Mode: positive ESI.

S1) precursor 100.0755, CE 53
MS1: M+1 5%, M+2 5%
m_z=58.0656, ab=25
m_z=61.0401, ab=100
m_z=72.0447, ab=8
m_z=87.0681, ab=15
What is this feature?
Likely formula C5H9NO ([M+H]+, ion C5H10NO+). Some main peaks are unassigned, so the spectrum may be mixed. RT = 30.8 min

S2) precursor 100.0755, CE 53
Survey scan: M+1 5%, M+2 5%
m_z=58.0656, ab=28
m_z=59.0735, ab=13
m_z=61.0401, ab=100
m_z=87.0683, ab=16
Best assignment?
Likely formula C5H9NO ([M+H]+, ion C5H10NO+). Some main peaks are unassigned, so the spectrum may be mixed. RT = 31.1 min

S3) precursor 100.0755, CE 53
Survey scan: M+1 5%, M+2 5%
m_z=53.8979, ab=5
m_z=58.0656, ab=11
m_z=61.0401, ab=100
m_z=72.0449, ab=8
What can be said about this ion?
Best ion formula, uncertain: C5H10NO+. Some main peaks are unassigned, so the spectrum may be mixed. RT = 31.2 min

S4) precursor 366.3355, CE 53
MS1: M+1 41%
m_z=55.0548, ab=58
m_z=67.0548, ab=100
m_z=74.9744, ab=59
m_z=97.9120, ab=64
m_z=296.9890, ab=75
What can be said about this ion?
Best ion formula, uncertain: C23H44NO2+. Some main peaks are unassigned, so the spectrum may be mixed. RT = 31.3 min

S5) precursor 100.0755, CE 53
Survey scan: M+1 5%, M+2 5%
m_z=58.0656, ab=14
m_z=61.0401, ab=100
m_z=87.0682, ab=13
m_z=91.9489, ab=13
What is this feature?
Composition C5H10NO+; not identified further. A better scan would help confirm this. Some main peaks are unassigned, so the spectrum may be mixed. RT = 31.5 min

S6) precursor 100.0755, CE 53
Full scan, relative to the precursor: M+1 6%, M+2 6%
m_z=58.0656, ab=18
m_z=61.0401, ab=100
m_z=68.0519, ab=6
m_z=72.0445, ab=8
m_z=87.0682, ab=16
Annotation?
Likely formula C5H9NO ([M+H]+, ion C5H10NO+). Some main peaks are unassigned, so the spectrum may be mixed. RT = 31.6 min

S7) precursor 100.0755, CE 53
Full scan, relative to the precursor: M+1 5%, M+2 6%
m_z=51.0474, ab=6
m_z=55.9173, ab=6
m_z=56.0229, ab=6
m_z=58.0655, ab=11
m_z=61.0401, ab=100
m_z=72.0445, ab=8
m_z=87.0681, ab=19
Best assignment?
Composition C5H10NO+; not identified further. Some main peaks are unassigned, so the spectrum may be mixed. RT = 31.9 min

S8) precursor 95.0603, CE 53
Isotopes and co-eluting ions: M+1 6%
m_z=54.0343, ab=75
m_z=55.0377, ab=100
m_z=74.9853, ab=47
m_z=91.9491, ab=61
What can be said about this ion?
Best ion formula, uncertain: C5H7N2+. Some main peaks are unassigned, so the spectrum may be mixed. RT = 32.0 min

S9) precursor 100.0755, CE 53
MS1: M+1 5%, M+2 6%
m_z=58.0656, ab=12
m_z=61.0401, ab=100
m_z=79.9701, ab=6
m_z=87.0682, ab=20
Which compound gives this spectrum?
Likely formula C5H9NO ([M+H]+, ion C5H10NO+). Some main peaks are unassigned, so the spectrum may be mixed. RT = 32.0 min

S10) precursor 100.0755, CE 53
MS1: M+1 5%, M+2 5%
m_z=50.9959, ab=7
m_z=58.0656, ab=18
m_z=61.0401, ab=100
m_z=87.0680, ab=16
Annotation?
Likely formula C5H9NO ([M+H]+, ion C5H10NO+). Some main peaks are unassigned, so the spectrum may be mixed. RT = 32.3 min

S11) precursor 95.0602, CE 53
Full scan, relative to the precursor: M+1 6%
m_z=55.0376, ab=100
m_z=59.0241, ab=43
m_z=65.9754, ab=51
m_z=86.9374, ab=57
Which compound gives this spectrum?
Likely formula C5H6N2 ([M+H]+, ion C5H7N2+). Some main peaks are unassigned, so the spectrum may be mixed. RT = 32.4 min

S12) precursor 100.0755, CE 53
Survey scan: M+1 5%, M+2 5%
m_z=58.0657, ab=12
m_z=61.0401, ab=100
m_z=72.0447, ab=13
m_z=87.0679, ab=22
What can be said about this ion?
Likely formula C5H9NO ([M+H]+, ion C5H10NO+). Some main peaks are unassigned, so the spectrum may be mixed. RT = 32.4 min

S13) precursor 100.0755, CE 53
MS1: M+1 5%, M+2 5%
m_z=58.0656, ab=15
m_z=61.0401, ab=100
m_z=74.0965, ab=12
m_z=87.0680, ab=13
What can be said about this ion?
Likely formula C5H9NO ([M+H]+, ion C5H10NO+). Some main peaks are unassigned, so the spectrum may be mixed. RT = 32.7 min

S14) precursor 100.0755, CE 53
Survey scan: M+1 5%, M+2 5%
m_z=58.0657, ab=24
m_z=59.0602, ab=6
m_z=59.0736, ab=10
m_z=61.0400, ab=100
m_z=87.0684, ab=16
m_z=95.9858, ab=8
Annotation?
Composition C5H10NO+; not identified further. Some main peaks are unassigned, so the spectrum may be mixed. RT = 32.8 min

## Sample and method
Organism or sample type: Rattus norvegicus
Mass spectrometer: Thermo Q Exactive Orbitrap
Sample: material: serum; health: chronic social isolation (depression model); dose: 15 mg/kg/day; treatment: fluoxetine; time: 3 weeks treatment; chromatography: HILIC; SeQuant ZIC-HILIC (150 x 2.1mm,5um)
Study: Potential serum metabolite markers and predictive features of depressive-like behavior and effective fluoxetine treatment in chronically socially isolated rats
